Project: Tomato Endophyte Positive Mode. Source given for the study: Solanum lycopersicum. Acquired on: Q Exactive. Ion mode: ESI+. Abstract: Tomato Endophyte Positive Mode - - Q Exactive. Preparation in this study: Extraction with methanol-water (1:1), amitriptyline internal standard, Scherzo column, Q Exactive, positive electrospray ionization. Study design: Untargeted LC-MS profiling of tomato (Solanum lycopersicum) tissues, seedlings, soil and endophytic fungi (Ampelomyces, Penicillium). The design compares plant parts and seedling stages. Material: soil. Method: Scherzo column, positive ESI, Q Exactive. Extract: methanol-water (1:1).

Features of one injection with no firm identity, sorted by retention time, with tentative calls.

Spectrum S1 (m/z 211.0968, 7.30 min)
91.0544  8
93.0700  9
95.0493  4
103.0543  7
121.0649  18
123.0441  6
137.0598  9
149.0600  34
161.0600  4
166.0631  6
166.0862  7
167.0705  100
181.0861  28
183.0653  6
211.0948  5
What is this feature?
Composition C11H15O4+; not identified further. This scan alone may not settle the call. Confidence 0.98.
Assigned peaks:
- m/z 91.0544 C7H7+
- m/z 93.0700 C7H9+
- m/z 95.0493 C6H7O+
- m/z 103.0543 C8H7+
- m/z 121.0649 C8H9O+ loss of C3H6O3
- m/z 123.0441 C7H7O2+ loss of C4H8O2
- m/z 137.0598 C8H9O2+ loss of C3H6O2
- m/z 149.0600 C9H9O2+ loss of C2H6O2
- m/z 161.0600 C10H9O2+ loss of CH6O2
- m/z 167.0705 C9H11O3+ loss of C2H4O
- m/z 181.0861 C10H13O3+ loss of CH2O
- m/z 183.0653 C9H11O4+ loss of C2H4
- m/z 211.0948 precursor

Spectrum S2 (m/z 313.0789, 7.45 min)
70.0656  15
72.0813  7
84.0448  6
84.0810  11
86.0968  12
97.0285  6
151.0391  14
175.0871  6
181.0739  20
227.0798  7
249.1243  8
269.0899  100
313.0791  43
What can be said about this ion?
Likely Malonyltryptophan, O=C(O)CC(=O)NC(Cc1c[nH]c2ccccc12)C(=O)O or a close isomer (C14H14N2O5, [M+Na]+). Confidence 0.72.
Assigned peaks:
- m/z 70.0656 C4H8N+
- m/z 72.0813 C4H10N+
- m/z 84.0448 C4H6NO+
- m/z 84.0810 C5H10N+
- m/z 97.0285 C5H5O2+
- m/z 151.0391 C8H7O3+
- m/z 175.0871 C10H11N2O+
- m/z 181.0739 C10H10N2Na+
- m/z 227.0798 C11H12N2NaO2+ loss of C3H2O3
- m/z 269.0899 C13H14N2NaO3+ loss of CO2
- m/z 313.0791 precursor
Ranked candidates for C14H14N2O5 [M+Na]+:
- 0.28 Malonyltryptophan, O=C(O)CC(=O)NC(Cc1c[nH]c2ccccc12)C(=O)O
- 0.72 other

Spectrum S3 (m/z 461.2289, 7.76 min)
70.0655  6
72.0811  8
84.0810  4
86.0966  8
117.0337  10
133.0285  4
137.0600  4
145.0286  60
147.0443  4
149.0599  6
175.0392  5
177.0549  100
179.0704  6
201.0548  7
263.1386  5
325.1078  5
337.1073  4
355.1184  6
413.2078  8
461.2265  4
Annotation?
Likely formula C24H32N2O7 ([M+H]+, ion C24H33N2O7+). Confidence 0.85.
Assigned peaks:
- m/z 70.0655 C4H8N+
- m/z 72.0811 C4H10N+
- m/z 84.0810 C5H10N+
- m/z 86.0966 C5H12N+
- m/z 117.0337 C8H5O+
- m/z 133.0285 C8H5O2+
- m/z 137.0600 C8H9O2+
- m/z 145.0286 C9H5O2+
- m/z 147.0443 C9H7O2+
- m/z 149.0599 C9H9O2+
- m/z 175.0392 C10H7O3+
- m/z 177.0549 C10H9O3+
- m/z 179.0704 C10H11O3+
- m/z 201.0548 C12H9O3+
- m/z 263.1386 C14H19N2O3+
- m/z 413.2078 C23H29N2O5+ loss of CH4O2
- m/z 461.2265 precursor
Ranked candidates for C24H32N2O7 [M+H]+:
- 0.14 COc1cc(C(O)C(CO)Oc2ccc(C=CC(=O)NCCCCN)cc2OC)ccc1O (in silico)
- 0.86 other

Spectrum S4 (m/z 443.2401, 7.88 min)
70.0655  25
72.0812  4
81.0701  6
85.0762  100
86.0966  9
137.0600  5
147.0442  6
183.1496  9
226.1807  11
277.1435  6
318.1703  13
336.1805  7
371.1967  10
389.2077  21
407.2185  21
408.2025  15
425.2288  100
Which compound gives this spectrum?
Mass differences fit H2O to 425.2288, H2O + NH3 to 408.2025, 2 H2O to 407.2185, 3 H2O to 389.2077. Candidate ion formulas, none certain: C21H35N2O8+ (score 0.65, explains 100%); C22H31N6O4+ (score 0.08, explains 100%). If right, neutral C21H34N2O8, [M+H]+. If C21H35N2O8+: fragments: 425.2288 C21H33N2O7+, 408.2025 C21H30NO7+, 407.2185 C21H31N2O6+, 389.2077 C21H29N2O5+, 371.1967 C21H27N2O4+, 336.1805 C18H26NO5+, 318.1703 C18H24NO4+, 277.1435 C16H21O4+, 226.1807 C13H24NO2+, 183.1496 C10H19N2O+, 147.0442 C9H7O2+, 137.0600 C8H9O2+, 86.0966 C5H12N+, 85.0762 C4H9N2+, 81.0701 C6H9+, 72.0812 C4H10N+, 70.0655 C4H8N+. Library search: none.

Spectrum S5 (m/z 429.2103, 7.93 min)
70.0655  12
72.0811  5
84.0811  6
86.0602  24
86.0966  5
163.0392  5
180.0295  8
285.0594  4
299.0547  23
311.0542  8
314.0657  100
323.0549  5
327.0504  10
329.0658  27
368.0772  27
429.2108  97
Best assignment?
Small ions: 86.0966 C5H12N+, 86.0602 C4H8NO+, 84.0811 C5H10N+, 70.0655 C4H8N+. Formula: undetermined. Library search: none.

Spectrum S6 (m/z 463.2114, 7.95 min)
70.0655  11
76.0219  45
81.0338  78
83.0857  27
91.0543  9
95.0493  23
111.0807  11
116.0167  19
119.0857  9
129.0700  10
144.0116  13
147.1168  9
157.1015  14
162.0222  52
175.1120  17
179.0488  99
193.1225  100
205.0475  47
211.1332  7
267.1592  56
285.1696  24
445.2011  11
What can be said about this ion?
Mass differences fit H2O to 445.2011. Small ions: 157.1015 C12H13+, 147.1168 C11H15+, 129.0700 C10H9+, 119.0857 C9H11+, 111.0807 C7H11O+, 95.0493 C6H7O+, 91.0543 C7H7+, 83.0857 C6H11+, 81.0338 C5H5O+, 70.0655 C4H8N+. Candidate ion formulas, none certain: C20H35N2O8S+ (score 0.42, explains 94%). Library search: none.

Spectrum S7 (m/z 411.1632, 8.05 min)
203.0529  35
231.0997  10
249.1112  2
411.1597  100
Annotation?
Mass differences fit C6H12O6 to 231.0997. Formula: undetermined. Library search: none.

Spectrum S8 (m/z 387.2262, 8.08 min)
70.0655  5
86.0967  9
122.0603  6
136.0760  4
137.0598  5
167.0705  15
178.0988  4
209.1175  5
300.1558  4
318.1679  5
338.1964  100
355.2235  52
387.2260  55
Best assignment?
Ion formula probably C20H32N2NaO4+. Another ion of the same compound would help confirm this. Confidence 0.61.
Assigned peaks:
- m/z 70.0655 C4H8N+
- m/z 86.0967 C5H12N+
- m/z 122.0603 C7H8NO+
- m/z 136.0760 C8H10NO+
- m/z 137.0598 C8H9O2+
- m/z 167.0705 C9H11O3+
- m/z 209.1175 C12H17O3+
- m/z 318.1679 C16H25NNaO4+ loss of C4H7N
- m/z 387.2260 precursor

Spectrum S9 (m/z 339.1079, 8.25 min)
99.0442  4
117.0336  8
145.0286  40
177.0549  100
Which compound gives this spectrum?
[M+H-H2O]+ of C16H20O9; a weak lead is HY-N2723, COc1cc(C=CC(=O)OCC2OC(O)C(O)C(O)C2O)ccc1O or something close to it. Confidence 0.51.
Assigned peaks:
- m/z 99.0442 C5H7O2+
- m/z 117.0336 C8H5O+
- m/z 145.0286 C9H5O2+
- m/z 177.0549 C10H9O3+
Ranked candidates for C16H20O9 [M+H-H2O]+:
- 0.17 HY-N2723, COc1cc(C=CC(=O)OCC2OC(O)C(O)C(O)C2O)ccc1O
- 0.14 Feruloyl Hexoside, COc1cc(C=CC(=O)OC2OC(CO)C(O)C(O)C2O)ccc1O
- 0.69 other

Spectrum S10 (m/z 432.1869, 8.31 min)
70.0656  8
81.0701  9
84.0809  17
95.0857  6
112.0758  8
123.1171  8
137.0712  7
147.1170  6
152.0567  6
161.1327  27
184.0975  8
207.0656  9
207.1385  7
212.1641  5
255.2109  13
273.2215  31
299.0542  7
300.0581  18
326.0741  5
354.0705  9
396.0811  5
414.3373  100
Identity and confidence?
Small ions: 161.1327 C12H17+, 147.1170 C11H15+, 137.0712 C7H9N2O+, 123.1171 C9H15+, 112.0758 C6H10NO+, 95.0857 C7H11+, 84.0809 C5H10N+, 81.0701 C6H9+, 70.0656 C4H8N+. Formula: undetermined. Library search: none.

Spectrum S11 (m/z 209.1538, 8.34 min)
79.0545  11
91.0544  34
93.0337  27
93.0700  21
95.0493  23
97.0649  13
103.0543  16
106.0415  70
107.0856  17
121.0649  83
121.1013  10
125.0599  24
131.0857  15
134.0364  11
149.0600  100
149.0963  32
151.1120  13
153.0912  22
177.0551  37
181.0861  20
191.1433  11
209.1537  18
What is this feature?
Likely formula C13H20O2 ([M+H]+, ion C13H21O2+). Confidence 0.81.
Assigned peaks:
- m/z 79.0545 C6H7+
- m/z 91.0544 C7H7+
- m/z 93.0337 C6H5O+
- m/z 93.0700 C7H9+
- m/z 95.0493 C6H7O+
- m/z 97.0649 C6H9O+
- m/z 103.0543 C8H7+
- m/z 106.0415 C7H6O+•
- m/z 107.0856 C8H11+
- m/z 121.0649 C8H9O+ loss of C5H12O
- m/z 121.1013 C9H13+ loss of C4H8O2
- m/z 125.0599 C7H9O2+ loss of C6H12
- m/z 131.0857 C10H11+ loss of C3H10O2
- m/z 149.0963 C10H13O+ loss of C3H8O
- m/z 151.1120 C10H15O+ loss of C3H6O
- m/z 153.0912 C9H13O2+ loss of C4H8
- m/z 191.1433 C13H19O+ loss of H2O
- m/z 209.1537 precursor
Ranked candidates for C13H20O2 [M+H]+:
- 0.10 CC(=O)C=CC12OC1(C)CCCC2(C)C
- 0.06 hydroxy-beta-ionone, CC(=O)C=CC1=C(C)CC(O)CC1(C)C
- 0.84 other

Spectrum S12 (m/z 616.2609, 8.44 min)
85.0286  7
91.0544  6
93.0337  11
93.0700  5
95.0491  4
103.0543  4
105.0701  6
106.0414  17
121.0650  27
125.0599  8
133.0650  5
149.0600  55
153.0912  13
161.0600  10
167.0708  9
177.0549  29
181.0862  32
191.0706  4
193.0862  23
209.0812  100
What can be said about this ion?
[M+NH4]+ of C28H38O14; a weak lead is COc1cc(C=CCO)cc(OC)c1OC(CO)C(O)c1cc(OC)c(OC2OC(CO)C(O)C(O)C2O)c(OC)c1 or something close to it. Likely class: Lignan glycosides. Confidence 0.52.
Assigned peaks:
- m/z 85.0286 C4H5O2+
- m/z 91.0544 C7H7+
- m/z 93.0337 C6H5O+
- m/z 93.0700 C7H9+
- m/z 95.0491 C6H7O+
- m/z 103.0543 C8H7+
- m/z 105.0701 C8H9+
- m/z 106.0414 C7H6O+•
- m/z 121.0650 C8H9O+
- m/z 125.0599 C7H9O2+
- m/z 133.0650 C9H9O+
- m/z 149.0600 C9H9O2+
- m/z 153.0912 C9H13O2+
- m/z 161.0600 C10H9O2+
- m/z 167.0708 C9H11O3+
- m/z 177.0549 C10H9O3+
- m/z 181.0862 C10H13O3+
- m/z 191.0706 C11H11O3+
- m/z 193.0862 C11H13O3+
- m/z 209.0812 C11H13O4+
Ranked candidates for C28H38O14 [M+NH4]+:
- 0.11 COc1cc(C=CCO)cc(OC)c1OC(CO)C(O)c1cc(OC)c(OC2OC(CO)C(O)C(O)C2O)c(OC)c1
- 0.09 COc1cc(C(O)C(COC2OC(CO)C(O)C(O)C2O)Oc2c(OC)cc(C=CCO)cc2OC)cc(OC)c1O
- 0.04 COc1cc(C(O)C(CO)Oc2c(OC)cc(C=CCOC3OC(CO)C(O)C(O)C3O)cc2OC)cc(OC)c1O
- 0.03 COc1cc(C(O)C(COC2C(O)OC(CO)C(O)C2O)Oc2c(OC)cc(C=CCO)cc2OC)cc(OC)c1O
- 0.73 other

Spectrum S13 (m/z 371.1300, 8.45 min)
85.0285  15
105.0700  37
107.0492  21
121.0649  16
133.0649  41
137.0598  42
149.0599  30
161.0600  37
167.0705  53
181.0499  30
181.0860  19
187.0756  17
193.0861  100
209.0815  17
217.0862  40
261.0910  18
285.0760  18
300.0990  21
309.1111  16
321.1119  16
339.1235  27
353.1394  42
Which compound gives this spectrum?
Small ions: 121.0649 C8H9O+, 107.0492 C7H7O+, 105.0700 C8H9+, 85.0285 C4H5O2+. Candidate ion formulas, none certain: C21H20FO5+ (score 0.30, explains 90%). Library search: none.

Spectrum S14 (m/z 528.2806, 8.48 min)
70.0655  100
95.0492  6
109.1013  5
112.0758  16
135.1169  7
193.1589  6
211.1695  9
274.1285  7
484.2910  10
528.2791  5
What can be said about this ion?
Mass differences fit CO2 to 484.2910. Candidate ion formulas, none certain: C26H42NO10+ (score 0.83, explains 97%). If C26H42NO10+: assigned ions: 484.2910 C25H42NO8+, 274.1285 C12H20NO6+, 211.1695 C13H23O2+, 193.1589 C13H21O+, 135.1169 C10H15+, 109.1013 C8H13+, 95.0492 C6H7O+. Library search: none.

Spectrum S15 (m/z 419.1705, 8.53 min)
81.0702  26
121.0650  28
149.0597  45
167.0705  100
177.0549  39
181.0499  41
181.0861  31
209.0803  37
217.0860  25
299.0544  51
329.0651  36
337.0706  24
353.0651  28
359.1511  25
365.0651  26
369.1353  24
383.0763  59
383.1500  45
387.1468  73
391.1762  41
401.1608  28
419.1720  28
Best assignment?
Mass differences fit H2O to 401.1608, CO to 391.1762, 2 H2O to 383.1500. Small ions: 121.0650 C8H9O+, 81.0702 C6H9+. Formula: undetermined. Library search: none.
